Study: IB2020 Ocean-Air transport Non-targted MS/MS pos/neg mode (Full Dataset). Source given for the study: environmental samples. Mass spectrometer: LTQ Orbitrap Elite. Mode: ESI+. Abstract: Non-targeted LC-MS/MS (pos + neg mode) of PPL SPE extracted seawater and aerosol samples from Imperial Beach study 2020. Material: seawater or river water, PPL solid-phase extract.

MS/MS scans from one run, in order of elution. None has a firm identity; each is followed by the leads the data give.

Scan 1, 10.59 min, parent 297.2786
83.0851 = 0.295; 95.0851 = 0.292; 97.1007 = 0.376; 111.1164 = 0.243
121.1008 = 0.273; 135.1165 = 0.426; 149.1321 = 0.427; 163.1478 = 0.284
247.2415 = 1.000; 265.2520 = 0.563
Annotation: Ion C19H37O2+, likely [M+H]+ of C19H36O2; structure open. Class: Fatty Acyls.
Fragment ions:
83.0851 = C6H11+
95.0851 = C7H11+
97.1007 = C7H13+
111.1164 = C8H15+
121.1008 = C9H13+
135.1165 = C10H15+
149.1321 = C11H17+
163.1478 = C12H19+
247.2415 = C18H31+
265.2520 = C18H33O+

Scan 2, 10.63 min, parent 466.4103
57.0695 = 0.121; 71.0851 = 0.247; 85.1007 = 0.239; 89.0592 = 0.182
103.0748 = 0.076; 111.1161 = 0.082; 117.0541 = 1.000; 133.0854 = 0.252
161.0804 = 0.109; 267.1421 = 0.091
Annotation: Best ion formula, uncertain: C25H56NO6+.
Fragment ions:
57.0695 = C4H9+
71.0851 = C5H11+
85.1007 = C6H13+
103.0748 = C5H11O2+
111.1161 = C8H15+
117.0541 = C5H9O3+
161.0804 = C7H13O4+

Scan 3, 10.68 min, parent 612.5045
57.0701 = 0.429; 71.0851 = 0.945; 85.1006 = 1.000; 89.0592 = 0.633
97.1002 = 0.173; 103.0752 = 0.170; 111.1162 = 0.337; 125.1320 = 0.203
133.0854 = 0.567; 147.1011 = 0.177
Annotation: Tentatively CCCCCCCCCCCCCCCCOCCOCCOCCOCCOCCOCCOCCOCCO or a related isomer (C32H66O9, [M+NH4]+).
Fragment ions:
57.0701 = C4H9+
71.0851 = C5H11+
85.1006 = C6H13+
97.1002 = C7H13+
103.0752 = C5H11O2+
111.1162 = C8H15+
125.1320 = C9H17+
147.1011 = C7H15O3+
Chance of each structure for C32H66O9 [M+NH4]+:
CCCCCCCCCCCCCOCC(C)OCC(C)OCC(C)OCCOCCOCCOCCOCCO 0.16
CCCCCCCCCCCCCOCCOCCOCCOCCOCCOCCOCCOCCOC(C)C 0.10
CCCCCCCCCCCCCCCCOCCOCCOCCOCCOCCOCCOCCOCCO 0.06
something else 0.68

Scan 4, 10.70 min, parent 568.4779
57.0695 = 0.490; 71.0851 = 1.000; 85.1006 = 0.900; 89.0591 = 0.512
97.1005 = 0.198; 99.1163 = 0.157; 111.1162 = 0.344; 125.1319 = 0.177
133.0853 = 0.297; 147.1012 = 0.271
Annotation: Ion C30H66NO8+, likely [M+NH4]+ of C30H62O8; structure open.
Fragment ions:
57.0695 = C4H9+
71.0851 = C5H11+
85.1006 = C6H13+
97.1005 = C7H13+
99.1163 = C7H15+
111.1162 = C8H15+
125.1319 = C9H17+
147.1012 = C7H15O3+
Chance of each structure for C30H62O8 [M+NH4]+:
CCCCCCCCCCCCCOCC(C)OCC(C)OCC(C)OCCOCCOCCOCCO 0.20
CCCCCCCCCCCCCOCCOCCOCCOCCOCCOCCOCCOC(C)C 0.05
something else 0.75

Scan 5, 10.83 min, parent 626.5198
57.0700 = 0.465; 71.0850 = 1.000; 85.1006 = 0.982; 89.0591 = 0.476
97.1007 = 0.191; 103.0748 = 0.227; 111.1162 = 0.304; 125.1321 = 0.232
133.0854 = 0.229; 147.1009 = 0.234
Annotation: Tentatively CCCCCCCCCCCCCCOCC(C)OCC(C)OCC(C)OCCOCCOCCOCCOCCO or a related isomer (C33H68O9, [M+NH4]+). Class: Organooxygen compounds.
Fragment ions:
57.0700 = C4H9+
71.0850 = C5H11+
85.1006 = C6H13+
97.1007 = C7H13+
103.0748 = C5H11O2+
111.1162 = C8H15+
125.1321 = C9H17+
147.1009 = C7H15O3+
Chance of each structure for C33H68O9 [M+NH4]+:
CCCCCCCCCCCCCOCC(C)OCC(C)OCC(C)OCC(C)OCCOCCOCCOCCO 0.22
CCCCCCCCCCCCCCOCC(C)OCC(C)OCC(C)OCCOCCOCCOCCOCCO 0.07
CCCCCCCCCCCCOCC(C)OCC(C)OCC(C)OCC(C)OCC(C)OCCOCCOCCO 0.04
something else 0.67

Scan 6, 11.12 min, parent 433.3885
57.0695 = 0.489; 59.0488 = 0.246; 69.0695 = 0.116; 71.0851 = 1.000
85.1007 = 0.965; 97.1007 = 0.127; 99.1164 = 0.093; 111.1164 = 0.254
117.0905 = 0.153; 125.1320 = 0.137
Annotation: Ion C25H53O5+, likely [M+H]+ of C25H52O5; structure open.
Fragment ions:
57.0695 = C4H9+
59.0488 = C3H7O+
69.0695 = C5H9+
71.0851 = C5H11+
85.1007 = C6H13+
97.1007 = C7H13+
99.1164 = C7H15+
111.1164 = C8H15+
117.0905 = C6H13O2+
125.1320 = C9H17+
Chance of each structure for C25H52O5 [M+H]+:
CCCCCCCCCCCCCOCC(C)OCC(C)OCC(C)OCC(C)O (in silico) 0.16
something else 0.84

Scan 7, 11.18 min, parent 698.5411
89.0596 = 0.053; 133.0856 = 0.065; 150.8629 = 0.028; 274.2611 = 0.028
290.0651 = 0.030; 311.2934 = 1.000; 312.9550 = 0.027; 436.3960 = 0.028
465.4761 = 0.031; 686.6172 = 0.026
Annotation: Tentatively CCCCCCCCCCCCCCCCCC(=O)OCCOCCOCCOCCOCCOCCOCCOCCOCCO or a related isomer (C36H72O11, [M+NH4]+). Class: Fatty Acyls. A better scan would help confirm this.
Fragment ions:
89.0596 = C4H9O2+
311.2934 = C20H39O2+
Chance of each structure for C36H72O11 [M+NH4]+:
CCCCCCCCCCCCCCCCCC(=O)OCCOCCOCCOCCOCCOCCOCCOCCOCCO 0.69
something else 0.31

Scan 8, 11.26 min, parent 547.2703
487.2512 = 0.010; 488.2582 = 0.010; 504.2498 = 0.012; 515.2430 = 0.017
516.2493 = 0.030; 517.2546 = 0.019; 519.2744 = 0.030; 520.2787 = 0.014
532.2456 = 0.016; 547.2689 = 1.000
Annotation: Best ion formula, uncertain: C34H35N4O3+.
Fragment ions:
515.2430 = C33H31N4O2+
516.2493 = C33H32N4O2+•
519.2744 = C33H35N4O2+
532.2456 = C33H32N4O3+•
547.2689 = C34H35N4O3+ (precursor)
Chance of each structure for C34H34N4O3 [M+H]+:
C=CC1=C(C)C2=NC1=CC1=NC(=CC3=C(C)C4=C(O)C5(OC)C(=O)CCC6C(=C5C4=N3)NC(=C2)C6C)C(CC)=C1C 0.45
something else 0.55

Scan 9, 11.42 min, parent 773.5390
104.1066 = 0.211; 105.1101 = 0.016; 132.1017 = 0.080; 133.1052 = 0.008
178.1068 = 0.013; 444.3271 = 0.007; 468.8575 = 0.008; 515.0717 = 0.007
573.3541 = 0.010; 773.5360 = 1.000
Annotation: Ion formula C40H78NaO12+; adduct and structure open. Another ion of the same compound would help confirm this.

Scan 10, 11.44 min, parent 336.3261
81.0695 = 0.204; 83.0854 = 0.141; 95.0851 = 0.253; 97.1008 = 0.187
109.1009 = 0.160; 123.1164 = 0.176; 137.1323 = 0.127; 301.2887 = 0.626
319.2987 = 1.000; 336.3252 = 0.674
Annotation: Ion formula C22H42NO+; adduct and structure open.
Fragment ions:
81.0695 = C6H9+
83.0854 = C6H11+
95.0851 = C7H11+
97.1008 = C7H13+
109.1009 = C8H13+
123.1164 = C9H15+
137.1323 = C10H17+
301.2887 = C22H37+
319.2987 = C22H39O+
336.3252 = C22H42NO+ (precursor)

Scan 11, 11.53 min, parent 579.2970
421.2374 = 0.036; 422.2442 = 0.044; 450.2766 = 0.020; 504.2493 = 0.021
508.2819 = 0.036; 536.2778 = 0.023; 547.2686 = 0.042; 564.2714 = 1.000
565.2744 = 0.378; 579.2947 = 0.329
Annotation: Ion C35H39N4O4+, likely [M+H]+ of C35H38N4O4; structure open.
Fragment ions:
547.2686 = C34H35N4O3+
564.2714 = C34H36N4O4+•
579.2947 = C35H39N4O4+ (precursor)
Chance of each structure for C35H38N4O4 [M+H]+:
CCC1=C(C)C2=NC1=CC1=C(C)C3=C(O)CC(=C4NC(=C(C)C5=NC(=C2)C(C(C)=O)=C5C)C(C)C4CCC(=O)OC)C3=N1 0.14
CCC(O)=C1C2=NC(=C1C)C=C1NC(=C3CC(=O)C4=C(C)C(=CC5=NC(=C2)C(C)=C5CC)N=C34)C(CCC(=O)OC)C1C 0.09
something else 0.77

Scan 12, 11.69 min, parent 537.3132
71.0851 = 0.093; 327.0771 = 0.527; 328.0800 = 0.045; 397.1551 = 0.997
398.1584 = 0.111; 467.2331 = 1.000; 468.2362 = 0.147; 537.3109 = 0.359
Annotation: Ion C33H46O4P+, likely [M+H]+ of C33H45O4P; structure open.
Fragment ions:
71.0851 = C5H11+
327.0771 = C18H16O4P+
397.1551 = C23H26O4P+
467.2331 = C28H36O4P+
537.3109 = C33H46O4P+ (precursor)
Chance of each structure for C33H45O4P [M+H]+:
tris[4-(2-methylbutan-2-yl)phenyl] phosphate, CCC(C)(C)c1ccc(OP(=O)(Oc2ccc(C(C)(C)CC)cc2)Oc2ccc(C(C)(C)CC)cc2)cc1 0.49
tris[2-(2-methylbutan-2-yl)phenyl] phosphate, CCC(C)(C)c1ccccc1OP(=O)(Oc1ccccc1C(C)(C)CC)Oc1ccccc1C(C)(C)CC 0.03
tris(4-pentan-3-ylphenyl) phosphate, CCC(CC)c1ccc(OP(=O)(Oc2ccc(C(CC)CC)cc2)Oc2ccc(C(CC)CC)cc2)cc1 0.03
something else 0.45

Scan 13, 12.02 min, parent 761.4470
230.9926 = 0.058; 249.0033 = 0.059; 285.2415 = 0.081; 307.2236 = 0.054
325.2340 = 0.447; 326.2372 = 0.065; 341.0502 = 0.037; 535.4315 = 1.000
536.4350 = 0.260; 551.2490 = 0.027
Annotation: A weak lead: SQDG 28:0, C37H70O12S, [M+Na]+.
Fragment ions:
230.9926 = C6H8NaO6S+
249.0033 = C6H10NaO7S+
285.2415 = C17H33O3+
307.2236 = C17H32NaO3+
325.2340 = C17H34NaO4+
535.4315 = C31H60NaO5+

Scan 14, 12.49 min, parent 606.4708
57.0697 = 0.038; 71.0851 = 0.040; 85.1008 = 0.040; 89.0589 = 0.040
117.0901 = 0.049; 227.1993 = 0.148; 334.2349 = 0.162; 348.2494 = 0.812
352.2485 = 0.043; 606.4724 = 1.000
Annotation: Small ions: 117.0901 C6H13O2+. Tentative formulas, best first: C36H64NO6+ 0.31. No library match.

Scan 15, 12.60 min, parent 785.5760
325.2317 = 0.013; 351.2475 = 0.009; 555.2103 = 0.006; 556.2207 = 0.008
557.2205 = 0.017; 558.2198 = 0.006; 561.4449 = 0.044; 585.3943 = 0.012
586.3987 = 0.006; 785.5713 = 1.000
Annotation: Best ion formula, uncertain: C42H82NaO11+. Another ion of the same compound would help confirm this.
